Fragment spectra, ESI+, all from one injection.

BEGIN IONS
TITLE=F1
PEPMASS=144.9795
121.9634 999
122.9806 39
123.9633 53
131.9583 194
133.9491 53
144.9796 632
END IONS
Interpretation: Likely inorganic or metal-containing ion. This scan alone may not settle the call. tR 14.0 min.

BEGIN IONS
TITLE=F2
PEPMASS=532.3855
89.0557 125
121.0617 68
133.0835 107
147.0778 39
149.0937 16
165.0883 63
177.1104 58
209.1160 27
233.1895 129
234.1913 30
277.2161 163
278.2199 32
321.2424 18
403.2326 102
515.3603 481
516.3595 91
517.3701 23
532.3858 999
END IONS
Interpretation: Likely CC(C)(C)CC(C)(C)c1ccc(OCCOCCOCCOCCOCCOCCOCCO)cc1 (C28H50O8, [M+NH4]+). Class: Benzene and substituted derivatives. tR 14.0 min.
Possible structures for C28H50O8 [M+NH4]+ (probability): CC(C)(C)CC(C)(C)c1ccc(OCCOCCOCCOCCOCCOCCOCCO)cc1, p=76%; CCCCCC(C)(C)c1ccc(OCCOCCOCCOCCOCCOCCOCCO)cc1, p=4%; something else, p=20%
Peak formulas, by exact mass: 209.1160: C12H17O3+; 277.2161: C18H29O2+; 403.2326: C20H35O8+; 515.3603: C28H51O8+ (loss of NH3); 532.3858: precursor

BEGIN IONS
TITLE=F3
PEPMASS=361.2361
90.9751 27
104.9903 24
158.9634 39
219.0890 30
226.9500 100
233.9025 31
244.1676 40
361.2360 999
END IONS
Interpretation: Tentative composition C20H34NaO4+. This scan alone may not settle the call. tR 14.0 min.

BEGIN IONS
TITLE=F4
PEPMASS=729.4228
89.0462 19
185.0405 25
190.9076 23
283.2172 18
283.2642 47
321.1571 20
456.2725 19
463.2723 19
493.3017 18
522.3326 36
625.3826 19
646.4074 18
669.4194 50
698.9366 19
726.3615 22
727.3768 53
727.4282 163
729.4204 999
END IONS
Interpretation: Tentative composition C36H66KO12+. This ion alone may not settle the call. tR 13.9 min.

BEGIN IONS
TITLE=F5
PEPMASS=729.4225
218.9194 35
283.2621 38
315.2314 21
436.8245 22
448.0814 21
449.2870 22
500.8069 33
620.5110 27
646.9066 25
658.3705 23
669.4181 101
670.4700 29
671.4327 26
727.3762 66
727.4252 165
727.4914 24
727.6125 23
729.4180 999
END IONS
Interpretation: Tentative composition C36H66KO12+. This ion alone may not settle the call. tR 13.9 min.

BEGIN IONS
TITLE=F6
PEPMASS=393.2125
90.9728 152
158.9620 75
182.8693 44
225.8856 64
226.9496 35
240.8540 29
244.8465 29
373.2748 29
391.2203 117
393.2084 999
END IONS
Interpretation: The ion is C16H34NaO9+. This ion alone may not settle the call. tR 13.9 min.

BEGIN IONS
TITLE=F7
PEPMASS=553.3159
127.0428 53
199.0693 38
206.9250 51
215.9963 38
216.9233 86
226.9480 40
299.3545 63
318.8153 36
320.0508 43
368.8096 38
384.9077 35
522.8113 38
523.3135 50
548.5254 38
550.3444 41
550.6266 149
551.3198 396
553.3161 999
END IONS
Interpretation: Tentative composition C28H50KO8+. This ion alone may not settle the call. tR 13.9 min.

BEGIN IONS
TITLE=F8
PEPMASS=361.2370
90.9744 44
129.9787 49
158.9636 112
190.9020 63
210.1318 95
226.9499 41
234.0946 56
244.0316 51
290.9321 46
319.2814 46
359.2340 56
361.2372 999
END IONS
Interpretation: Tentative composition C20H34NaO4+. This scan alone may not settle the call. tR 13.9 min.

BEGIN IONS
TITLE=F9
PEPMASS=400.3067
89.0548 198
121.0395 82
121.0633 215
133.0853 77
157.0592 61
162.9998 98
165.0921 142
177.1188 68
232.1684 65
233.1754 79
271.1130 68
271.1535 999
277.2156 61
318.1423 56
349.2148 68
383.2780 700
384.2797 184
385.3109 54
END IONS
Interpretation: [M+NH4]+ of C22H38O5; best candidate, uncertain: Triton X-45(n=4), CC(C)(C)CC(C)(C)c1ccc(OCCOCCOCCOCCO)cc1. Class: Benzene and substituted derivatives. This scan alone may not settle the call. tR 14.0 min.
Possible structures for C22H38O5 [M+NH4]+ (probability): Triton X-45(n=4), CC(C)(C)CC(C)(C)c1ccc(OCCOCCOCCOCCO)cc1, p=65%; something else, p=35%
Peak formulas, by exact mass: 271.1535: C14H23O5+; 383.2780: C22H39O5+ (loss of NH3)

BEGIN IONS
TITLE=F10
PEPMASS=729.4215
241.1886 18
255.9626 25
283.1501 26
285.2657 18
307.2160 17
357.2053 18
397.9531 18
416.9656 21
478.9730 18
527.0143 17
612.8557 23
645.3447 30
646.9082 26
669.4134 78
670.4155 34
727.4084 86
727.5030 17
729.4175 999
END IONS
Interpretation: The ion is C36H66KO12+. This ion alone may not settle the call. tR 14.1 min.

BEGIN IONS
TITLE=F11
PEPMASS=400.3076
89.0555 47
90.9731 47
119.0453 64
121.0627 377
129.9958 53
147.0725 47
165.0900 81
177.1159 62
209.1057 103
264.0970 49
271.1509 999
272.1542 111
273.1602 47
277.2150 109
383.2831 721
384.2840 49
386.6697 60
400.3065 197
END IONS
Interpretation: The ion is C22H42NO5+. This scan alone may not settle the call. tR 14.0 min.

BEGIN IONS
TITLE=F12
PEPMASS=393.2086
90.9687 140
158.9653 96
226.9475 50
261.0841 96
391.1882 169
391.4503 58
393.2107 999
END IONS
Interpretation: Tentative composition C16H34NaO9+. This ion alone may not settle the call. tR 14.1 min.

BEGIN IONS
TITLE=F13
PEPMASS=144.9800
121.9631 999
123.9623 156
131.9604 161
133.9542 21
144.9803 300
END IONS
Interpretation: Likely inorganic or metal-containing ion. This scan alone may not settle the call. tR 14.1 min.

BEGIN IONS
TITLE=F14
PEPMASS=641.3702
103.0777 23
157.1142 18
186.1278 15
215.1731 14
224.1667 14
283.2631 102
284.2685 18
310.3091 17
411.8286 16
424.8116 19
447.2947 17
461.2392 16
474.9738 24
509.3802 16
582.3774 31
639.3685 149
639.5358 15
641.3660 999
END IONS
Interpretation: The ion is C32H58KO10+. This ion alone may not settle the call. tR 13.9 min.

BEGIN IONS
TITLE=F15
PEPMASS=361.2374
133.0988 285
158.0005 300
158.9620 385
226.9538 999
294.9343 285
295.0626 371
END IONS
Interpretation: Tentative composition C20H34NaO4+. This scan alone may not settle the call. tR 14.0 min.

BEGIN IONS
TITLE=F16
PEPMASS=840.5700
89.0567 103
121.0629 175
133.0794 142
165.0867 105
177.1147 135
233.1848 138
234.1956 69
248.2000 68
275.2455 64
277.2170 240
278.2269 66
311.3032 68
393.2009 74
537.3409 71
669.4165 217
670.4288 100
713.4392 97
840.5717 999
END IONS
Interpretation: Tentative composition C42H82NO15+. The call may need more than this one scan. tR 14.1 min.

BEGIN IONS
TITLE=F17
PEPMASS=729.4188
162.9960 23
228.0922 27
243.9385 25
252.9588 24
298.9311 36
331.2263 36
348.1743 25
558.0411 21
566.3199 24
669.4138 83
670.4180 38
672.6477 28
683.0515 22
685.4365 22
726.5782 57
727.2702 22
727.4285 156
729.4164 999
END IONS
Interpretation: The ion is C36H66KO12+. This ion alone may not settle the call. tR 13.9 min.

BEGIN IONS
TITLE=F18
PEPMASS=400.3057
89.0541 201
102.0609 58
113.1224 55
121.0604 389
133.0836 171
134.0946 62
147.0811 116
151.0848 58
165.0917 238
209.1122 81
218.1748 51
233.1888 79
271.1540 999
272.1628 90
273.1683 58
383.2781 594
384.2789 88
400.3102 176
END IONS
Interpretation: [M+NH4]+ of C22H38O5; best candidate, uncertain: Triton X-45(n=4), CC(C)(C)CC(C)(C)c1ccc(OCCOCCOCCOCCO)cc1. Class: Benzene and substituted derivatives. tR 14.0 min.
Possible structures for C22H38O5 [M+NH4]+ (probability): Triton X-45(n=4), CC(C)(C)CC(C)(C)c1ccc(OCCOCCOCCOCCO)cc1, p=68%; something else, p=32%
Peak formulas, by exact mass: 147.0811: C10H11O+; 218.1748: C11H24NO3+; 271.1540: C14H23O5+; 273.1683: C14H25O5+; 383.2781: C22H39O5+ (loss of NH3)

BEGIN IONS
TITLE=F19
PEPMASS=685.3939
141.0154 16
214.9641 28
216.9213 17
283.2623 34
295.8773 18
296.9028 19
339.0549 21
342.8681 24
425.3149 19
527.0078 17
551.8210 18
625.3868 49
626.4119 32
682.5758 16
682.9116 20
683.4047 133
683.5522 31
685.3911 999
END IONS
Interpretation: The ion is C34H62KO11+. This ion alone may not settle the call. tR 13.9 min.

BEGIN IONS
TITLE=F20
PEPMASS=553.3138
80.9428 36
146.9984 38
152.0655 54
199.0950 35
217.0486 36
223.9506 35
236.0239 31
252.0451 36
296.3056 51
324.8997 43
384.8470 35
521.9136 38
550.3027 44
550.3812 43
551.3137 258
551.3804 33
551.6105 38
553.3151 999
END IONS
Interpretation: Tentative composition C28H50KO8+. This ion alone may not settle the call. tR 13.9 min.

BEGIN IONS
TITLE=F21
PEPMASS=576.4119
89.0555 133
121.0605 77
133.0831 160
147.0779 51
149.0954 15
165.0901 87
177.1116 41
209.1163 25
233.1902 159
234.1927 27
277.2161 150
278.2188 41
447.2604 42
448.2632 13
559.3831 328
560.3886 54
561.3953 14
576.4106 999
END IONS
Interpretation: Likely Anapoe-X-114, CC(C)(C)CC(C)(C)c1ccc(OCCOCCOCCOCCOCCOCCOCCOCCO)cc1 (C30H54O9, [M+NH4]+). Class: Benzene and substituted derivatives. tR 14.0 min.
Possible structures for C30H54O9 [M+NH4]+ (probability): Anapoe-X-114, CC(C)(C)CC(C)(C)c1ccc(OCCOCCOCCOCCOCCOCCOCCOCCO)cc1, p=74%; CCCCCCCCc1ccc(OCCOCCOCCOCCOCCOCCOCCOCCO)cc1, p=4%; something else, p=22%
Peak formulas, by exact mass: 149.0954: C10H13O+; 177.1116: C8H17O4+; 209.1163: C12H17O3+; 277.2161: C18H29O2+; 447.2604: C22H39O9+; 559.3831: C30H55O9+ (loss of NH3); 576.4106: precursor

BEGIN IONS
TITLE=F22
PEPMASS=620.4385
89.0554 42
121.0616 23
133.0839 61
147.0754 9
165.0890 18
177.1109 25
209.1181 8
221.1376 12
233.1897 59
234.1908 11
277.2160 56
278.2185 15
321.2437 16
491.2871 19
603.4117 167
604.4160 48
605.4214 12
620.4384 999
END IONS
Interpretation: [M+NH4]+ of C32H58O10; best candidate, uncertain: Igepal CA, CC(C)(C)CC(C)(C)c1ccc(OCCOCCOCCOCCOCCOCCOCCOCCOCCO)cc1. Class: Benzene and substituted derivatives. tR 14.1 min.
Possible structures for C32H58O10 [M+NH4]+ (probability): Igepal CA, CC(C)(C)CC(C)(C)c1ccc(OCCOCCOCCOCCOCCOCCOCCOCCOCCO)cc1, p=60%; CCCCCCCCc1ccc(OCCOCCOCCOCCOCCOCCOCCOCCOCCO)cc1, p=13%; something else, p=27%
Peak formulas, by exact mass: 177.1109: C8H17O4+; 209.1181: C12H17O3+; 221.1376: C10H21O5+; 277.2160: C18H29O2+; 491.2871: C24H43O10+; 603.4117: C32H59O10+ (loss of NH3); 620.4384: precursor

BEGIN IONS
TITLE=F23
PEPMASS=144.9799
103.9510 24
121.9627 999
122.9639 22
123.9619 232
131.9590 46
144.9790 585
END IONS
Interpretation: Likely inorganic or metal-containing ion. This scan alone may not settle the call. tR 14.1 min.

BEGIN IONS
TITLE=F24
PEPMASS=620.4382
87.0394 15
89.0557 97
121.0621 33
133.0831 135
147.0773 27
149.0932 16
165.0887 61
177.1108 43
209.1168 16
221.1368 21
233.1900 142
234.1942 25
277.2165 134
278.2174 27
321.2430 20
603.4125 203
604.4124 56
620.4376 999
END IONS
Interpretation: [M+NH4]+ of C32H58O10; best candidate, uncertain: Igepal CA, CC(C)(C)CC(C)(C)c1ccc(OCCOCCOCCOCCOCCOCCOCCOCCOCCO)cc1. Class: Benzene and substituted derivatives. tR 14.0 min.
Possible structures for C32H58O10 [M+NH4]+ (probability): Igepal CA, CC(C)(C)CC(C)(C)c1ccc(OCCOCCOCCOCCOCCOCCOCCOCCOCCO)cc1, p=58%; CCCCCCCCc1ccc(OCCOCCOCCOCCOCCOCCOCCOCCOCCO)cc1, p=13%; something else, p=29%
Peak formulas, by exact mass: 177.1108: C8H17O4+; 209.1168: C12H17O3+; 221.1368: C10H21O5+; 277.2165: C18H29O2+; 321.2430: C20H33O3+; 603.4125: C32H59O10+ (loss of NH3); 620.4376: precursor

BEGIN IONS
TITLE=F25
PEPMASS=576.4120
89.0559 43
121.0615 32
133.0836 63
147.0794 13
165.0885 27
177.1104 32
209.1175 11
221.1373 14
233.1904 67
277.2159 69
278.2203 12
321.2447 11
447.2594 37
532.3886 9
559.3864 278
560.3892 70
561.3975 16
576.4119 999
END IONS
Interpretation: Likely Anapoe-X-114, CC(C)(C)CC(C)(C)c1ccc(OCCOCCOCCOCCOCCOCCOCCOCCO)cc1 (C30H54O9, [M+NH4]+). Class: Benzene and substituted derivatives. tR 14.0 min.
Possible structures for C30H54O9 [M+NH4]+ (probability): Anapoe-X-114, CC(C)(C)CC(C)(C)c1ccc(OCCOCCOCCOCCOCCOCCOCCOCCO)cc1, p=75%; CCCCCCCCc1ccc(OCCOCCOCCOCCOCCOCCOCCOCCO)cc1, p=4%; something else, p=21%
Peak formulas, by exact mass: 147.0794: C10H11O+; 177.1104: C8H17O4+; 221.1373: C10H21O5+; 277.2159: C18H29O2+; 447.2594: C22H39O9+; 559.3864: C30H55O9+ (loss of NH3); 576.4119: precursor

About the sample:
Source: Citrus sinensis
Acquired on: maXis 4G
Material: leaf
Extract: ethanol (100%)
Project: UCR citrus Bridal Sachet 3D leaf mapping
